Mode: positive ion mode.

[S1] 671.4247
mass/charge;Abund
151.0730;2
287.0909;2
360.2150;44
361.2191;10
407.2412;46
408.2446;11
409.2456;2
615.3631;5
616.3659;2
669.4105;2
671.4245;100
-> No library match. Candidate ion formulas, none certain: C36H60N2NaO8+, score 0.11. Eluted at 375 s.

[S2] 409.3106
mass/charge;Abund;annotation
69.0703;5;C5H9+
83.0848;6;C6H11+
123.0805;5;C8H11O+
157.0997;6;
171.1177;8;
173.0956;12;C12H13O+
183.1160;8;C14H15+
185.0967;5;C13H13O+
197.1341;5;
201.1277;27;C14H17O+
202.1328;5;
209.1311;6;
211.1482;7;C16H19+ (C12H22O2 lost)
213.1287;6;
223.1483;7;C17H19+ (C11H22O2 lost)
227.1425;15;C16H19O+ (C12H22O lost)
228.1504;21;C16H20O+•
229.1581;8;C16H21O+ (C12H20O lost)
230.1305;7;
237.1091;7;
239.1441;6;
241.1613;10;
251.1432;10;C18H19O+ (C10H22O lost)
265.1580;5;C19H21O+ (C9H20O lost)
266.1648;9;
267.1754;23;
268.1762;5;
269.1532;14;C18H21O2+ (C10H20 lost)
283.1685;6;C19H23O2+ (C9H18 lost)
284.1776;100;C19H24O2+•
285.1828;33;
365.2837;9;C26H37O+ (C2H4O lost)
366.2905;5;
391.2999;30;C28H39O+ (H2O lost)
392.3052;7;
409.3113;85;C28H41O2+ (precursor)
-> Ion formula probably C28H41O2+. This scan alone may not settle the call. Eluted at 375 s.
Possible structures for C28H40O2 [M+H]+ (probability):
- Ganodermaside B, CC(C)C(C)C=CC(C)C1CC(O)C2=C3C=CC4=CC(=O)CCC4(C)C3CCC21C, p=0.07
- CC(C)C(C)C=CC(C)(O)C1CCC2=C3C=CC4=CC(=O)CCC4(C)C3CCC21C, p=0.05
- 23r-hydroxy-(20z,24r)-ergosta-4,6,8(14),20(22)-tetraen3-one, CC(=CC(O)C(C)C(C)C)C1CCC2=C3C=CC4=CC(=O)CCC4(C)C3CCC21C, p=0.03
- not listed, p=0.85

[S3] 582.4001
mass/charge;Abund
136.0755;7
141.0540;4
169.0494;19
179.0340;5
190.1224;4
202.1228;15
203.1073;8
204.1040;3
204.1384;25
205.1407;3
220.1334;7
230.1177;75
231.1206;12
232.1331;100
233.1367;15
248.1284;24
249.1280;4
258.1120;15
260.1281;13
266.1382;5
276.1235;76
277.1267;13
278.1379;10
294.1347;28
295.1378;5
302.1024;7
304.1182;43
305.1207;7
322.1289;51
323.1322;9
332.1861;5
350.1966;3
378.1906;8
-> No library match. No confident formula. Low-mass fragments fit 169.0494 C8H9O4+, 136.0755 C8H10NO+. Eluted at 377 s.

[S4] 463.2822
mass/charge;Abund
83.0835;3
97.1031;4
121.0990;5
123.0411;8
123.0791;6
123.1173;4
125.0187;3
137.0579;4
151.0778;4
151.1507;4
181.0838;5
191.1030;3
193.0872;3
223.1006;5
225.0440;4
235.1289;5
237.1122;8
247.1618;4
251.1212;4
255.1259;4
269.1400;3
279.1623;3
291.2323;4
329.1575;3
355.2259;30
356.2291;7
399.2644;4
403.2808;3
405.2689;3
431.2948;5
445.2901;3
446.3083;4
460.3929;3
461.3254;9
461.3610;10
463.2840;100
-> Ion formula probably C28H40NaO4+. This scan alone may not settle the call. Eluted at 378 s.

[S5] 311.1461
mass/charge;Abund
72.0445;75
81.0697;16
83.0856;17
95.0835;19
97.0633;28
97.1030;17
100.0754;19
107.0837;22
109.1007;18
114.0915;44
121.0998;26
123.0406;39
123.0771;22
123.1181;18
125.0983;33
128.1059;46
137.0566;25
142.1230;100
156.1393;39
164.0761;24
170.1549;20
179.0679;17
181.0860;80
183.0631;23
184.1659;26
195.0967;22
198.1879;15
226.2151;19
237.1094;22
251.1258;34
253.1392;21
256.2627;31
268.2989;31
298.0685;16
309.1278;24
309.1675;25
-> Ion formula probably C14H24NaO6+. This spectrum alone may not be enough to confirm it. Eluted at 389 s.

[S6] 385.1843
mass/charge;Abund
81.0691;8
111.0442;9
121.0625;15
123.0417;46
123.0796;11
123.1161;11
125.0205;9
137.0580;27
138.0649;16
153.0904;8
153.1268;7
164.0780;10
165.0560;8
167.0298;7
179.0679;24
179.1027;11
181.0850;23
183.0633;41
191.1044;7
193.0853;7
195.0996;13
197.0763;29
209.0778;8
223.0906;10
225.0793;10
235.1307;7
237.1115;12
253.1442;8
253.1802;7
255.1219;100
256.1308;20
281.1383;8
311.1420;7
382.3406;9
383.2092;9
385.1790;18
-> Likely calcium adduct ion: CaC17H33N2O3S+. Eluted at 392 s.

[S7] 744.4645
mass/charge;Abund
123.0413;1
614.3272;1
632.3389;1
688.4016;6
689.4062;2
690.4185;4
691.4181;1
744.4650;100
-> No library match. Candidate ion formulas, none certain: C37H66N3O12+, score 0.15. Precursor loses C4H8 to 688.4016. Eluted at 403 s.

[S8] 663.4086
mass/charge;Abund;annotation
123.0423;1;
138.0635;1;
151.0737;1;C7H12NaO2+
166.0952;1;
177.0883;1;C9H14NaO2+
179.0668;1;C8H12NaO3+
181.0845;1;
183.0647;1;C9H11O4+
195.0996;1;C9H16NaO3+
197.0787;2;C8H14NaO4+
209.0770;1;
211.0957;1;C11H15O4+
237.1120;1;C13H17O4+
251.1255;1;C12H20NaO4+
255.1212;1;
279.1588;4;C16H23O4+
280.1622;1;
291.1542;1;
295.1516;1;C14H24NaO5+
307.1530;1;C17H23O5+
309.1689;1;C17H25O5+
335.1859;1;C19H27O5+
338.3431;1;
365.1956;1;C20H29O6+
387.3195;1;
407.2407;2;C21H36NaO6+
533.2721;1;C27H42NaO9+ (C8H18O lost)
551.2791;1;
607.3445;7;C31H52NaO10+ (C4H8 lost)
608.3509;3;
609.3520;1;
660.4474;1;
660.5266;1;
661.4395;2;
661.5001;1;
663.4089;100;C35H60NaO10+ (precursor)
-> Likely formula C35H60O10 ([M+Na]+, ion C35H60NaO10+). Eluted at 409 s.

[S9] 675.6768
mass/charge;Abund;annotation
95.0857;5;C7H11+
97.1019;6;C7H13+
100.0769;5;
109.1020;5;C8H13+
123.0414;11;
123.1168;6;C9H15+
125.0967;4;C8H13O+
125.1317;5;C9H17+
128.1058;8;
135.1169;5;C10H15+
137.0592;6;C8H9O2+
149.1315;9;C11H17+
156.1381;4;C9H18NO+
163.1457;5;
165.0513;5;
181.0857;8;
184.1725;5;
193.0832;7;
195.1008;5;
221.1150;4;
223.0942;5;
237.1132;5;
255.1191;7;
267.1194;4;
295.1521;4;
303.3069;17;
313.1658;6;
321.3146;25;C22H41O+
322.3218;5;
329.1564;9;
338.3423;100;C22H44NO+
339.3448;29;
369.1859;6;
385.1834;5;
673.3646;4;
673.4849;6;
-> Ion formula C44H87N2O2+; adduct and structure open. This scan alone may not settle the call. Eluted at 411 s.

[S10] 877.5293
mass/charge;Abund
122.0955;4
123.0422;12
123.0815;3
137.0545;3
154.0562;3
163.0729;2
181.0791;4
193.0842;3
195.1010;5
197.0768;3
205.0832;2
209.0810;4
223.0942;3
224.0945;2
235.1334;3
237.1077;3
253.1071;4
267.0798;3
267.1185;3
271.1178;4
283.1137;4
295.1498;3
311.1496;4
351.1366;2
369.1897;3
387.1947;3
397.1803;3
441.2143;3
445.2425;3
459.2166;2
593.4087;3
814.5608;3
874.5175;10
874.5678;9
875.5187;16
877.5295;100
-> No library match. No confident formula. Eluted at 419 s.

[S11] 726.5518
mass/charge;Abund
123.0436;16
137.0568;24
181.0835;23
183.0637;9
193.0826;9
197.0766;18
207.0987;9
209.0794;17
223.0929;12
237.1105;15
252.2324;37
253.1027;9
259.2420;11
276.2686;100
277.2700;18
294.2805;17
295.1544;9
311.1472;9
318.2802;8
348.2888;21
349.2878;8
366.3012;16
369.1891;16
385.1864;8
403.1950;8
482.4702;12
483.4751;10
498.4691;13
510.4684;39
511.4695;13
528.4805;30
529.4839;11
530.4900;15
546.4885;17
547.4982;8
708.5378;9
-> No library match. No confident formula. Precursor loses C6H12O6 to 546.4885. Eluted at 420 s.

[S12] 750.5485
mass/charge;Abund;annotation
123.0412;1;
137.0559;1;
179.0653;1;
181.0831;1;C8H14NaO3+
195.0994;1;C9H16NaO3+
197.0777;1;C8H14NaO4+
209.0782;1;C9H14NaO4+
221.1123;1;
251.1266;1;C14H19O4+
255.1201;1;C11H20NaO5+
277.1432;1;C16H21O4+
320.2596;1;
323.1486;1;C17H23O6+
329.1566;1;C14H26NaO7+
351.1777;1;C17H28NaO6+
381.1905;1;C20H29O7+
385.1816;1;
443.2249;1;C20H36NaO9+
496.3261;1;C27H46NO7+
570.4862;1;C35H65NNaO3+ (C6H12O6 lost)
747.5024;1;
748.5119;1;
750.5484;100;C41H77NNaO9+ (precursor)
-> Probably HexCer 35:2;O3, C41H77NO9, as [M+Na]+. Another ion of the same compound would help confirm this. Eluted at 430 s.

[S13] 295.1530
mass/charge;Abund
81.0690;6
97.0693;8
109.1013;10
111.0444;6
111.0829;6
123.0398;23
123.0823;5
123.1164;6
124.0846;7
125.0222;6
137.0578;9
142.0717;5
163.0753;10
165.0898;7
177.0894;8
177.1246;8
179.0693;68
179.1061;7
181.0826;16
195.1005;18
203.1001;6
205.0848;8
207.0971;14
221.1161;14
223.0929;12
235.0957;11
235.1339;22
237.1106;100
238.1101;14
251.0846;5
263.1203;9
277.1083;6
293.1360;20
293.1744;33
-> Ion formula probably C14H24NaO5+. This scan alone may not settle the call. Eluted at 433 s.

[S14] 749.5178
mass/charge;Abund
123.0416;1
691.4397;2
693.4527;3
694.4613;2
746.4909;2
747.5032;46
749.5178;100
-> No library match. Candidate ion formulas, none certain: C41H74NaO10+, score 0.22. Eluted at 455 s.

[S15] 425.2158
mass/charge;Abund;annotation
121.0623;15;C6H10NaO+
122.0996;11;
123.0415;100;
124.0474;13;
137.0580;19;C6H10NaO2+
165.0521;15;C7H10NaO3+
165.0901;14;C10H13O2+
177.0892;13;C9H14NaO2+
179.0668;41;C8H12NaO3+
179.1045;43;C9H16NaO2+
181.0844;50;
183.0621;29;C7H12NaO4+
191.0692;16;C11H11O3+
193.0831;40;C9H14NaO3+
194.0902;10;
195.1019;30;C11H15O3+
209.0789;30;C9H14NaO4+
219.0984;12;C11H16NaO3+
221.1144;11;C11H18NaO3+
223.0949;27;
235.1289;41;
237.1099;48;C11H18NaO4+ (C9H16O4 lost)
238.1138;12;
239.0875;19;
251.0887;14;C11H16NaO5+ (C9H18O3 lost)
265.1086;12;
267.1227;30;C14H19O5+ (C6H15NaO3 lost)
291.1583;11;C17H23O4+ (C3H11NaO4 lost)
293.1367;24;C14H22NaO5+ (C6H12O3 lost)
295.1523;43;C14H24NaO5+ (C6H10O3 lost)
311.1484;11;C16H23O6+ (C4H11NaO2 lost)
365.1562;12;C17H26NaO7+ (C3H8O lost)
380.3854;10;
423.1986;26;
423.3832;13;
425.2139;40;C20H34NaO8+ (precursor)
-> Likely formula C20H34O8 ([M+Na]+, ion C20H34NaO8+). This scan alone may not settle the call. Eluted at 478 s.

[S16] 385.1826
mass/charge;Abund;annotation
121.0619;42;C6H10NaO+
122.0655;8;
123.0408;61;
124.0426;10;
125.0203;11;C4H6NaO3+
137.0579;30;C6H10NaO2+
138.0634;11;
163.0725;15;C8H12NaO2+
164.0791;20;
165.0524;13;C7H10NaO3+
177.0905;10;C11H13O2+
179.0653;18;
179.1033;9;C9H16NaO2+
181.0831;43;C8H14NaO3+
183.0606;48;
193.0846;9;
195.0990;17;C9H16NaO3+ (C8H14O5 lost)
197.0776;17;C8H14NaO4+ (C9H16O4 lost)
197.1153;15;C9H18NaO3+ (C8H12O5 lost)
209.0767;12;
211.0947;8;C9H16NaO4+ (C8H14O4 lost)
223.0956;11;
235.1269;10;
237.1099;23;C11H18NaO4+ (C6H12O4 lost)
251.1311;8;
253.1419;16;
255.1203;100;C11H20NaO5+ (C6H10O3 lost)
256.1251;13;
265.1046;8;C12H18NaO5+ (C5H12O3 lost)
267.1231;9;C14H19O5+ (C3H11NaO3 lost)
271.1193;12;
295.1548;11;C16H23O5+ (CH7NaO3 lost)
311.1457;8;C14H24NaO6+ (C3H6O2 lost)
383.1596;9;
383.2058;11;
385.1788;18;C17H30NaO8+ (precursor)
-> Ion formula probably C17H30NaO8+. Eluted at 547 s.

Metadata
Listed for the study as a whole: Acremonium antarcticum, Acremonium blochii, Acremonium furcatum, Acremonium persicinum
Instrument: impact HD
Study design: Fungal isolates from a culture collection were grown on a Cheerios-based medium and profiled by LC-MS/MS for molecular networking. The runs include many fungal isolates, medium-only Cheerios controls, blanks and pooled QC.
Preparation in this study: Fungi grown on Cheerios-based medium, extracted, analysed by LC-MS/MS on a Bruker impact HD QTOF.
Method: LC-MS/MS, Bruker impact HD
Medium: Cheerios-based medium
Dataset: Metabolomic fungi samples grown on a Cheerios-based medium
